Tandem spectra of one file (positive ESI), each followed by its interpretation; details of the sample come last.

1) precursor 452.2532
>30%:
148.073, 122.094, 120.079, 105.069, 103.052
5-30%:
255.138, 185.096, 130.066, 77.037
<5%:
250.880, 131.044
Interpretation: Tentative composition C26H34N3O4+. Retention 12.4 min.
Peak formulas, by exact mass: m/z 255.138 C17H19O2+; m/z 185.096 C13H13O+; m/z 148.073 C9H10NO+; m/z 131.044 C4H7N2O3+; m/z 130.066 C9H8N+; m/z 122.094 C8H12N+; m/z 120.079 C8H10N+; m/z 105.069 C8H9+; m/z 103.052 C8H7+; m/z 77.037 C6H5+

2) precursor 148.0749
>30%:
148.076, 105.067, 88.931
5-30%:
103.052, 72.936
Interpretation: Tentative composition C9H10NO+. Some main peaks are unassigned, so the spectrum may be mixed. Retention 12.7 min.

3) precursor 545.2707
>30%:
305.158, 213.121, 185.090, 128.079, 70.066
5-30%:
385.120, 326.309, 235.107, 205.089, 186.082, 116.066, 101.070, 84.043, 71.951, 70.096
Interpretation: Small ions: 101.070 C4H9N2O+, 70.066 C4H8N+. Commonly read as 70.066 (proline immonium), though other structures fit. No confident formula. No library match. Retention 13.6 min.

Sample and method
Organism: Streptomyces sp.
Mass spectrometer: 6530A Q-TOF LC/MS
Strain: KL118A
Latitude and longitude as deposited: 18.06 N, 89.48 W
Study: Mexican Actinobacterial Isolates
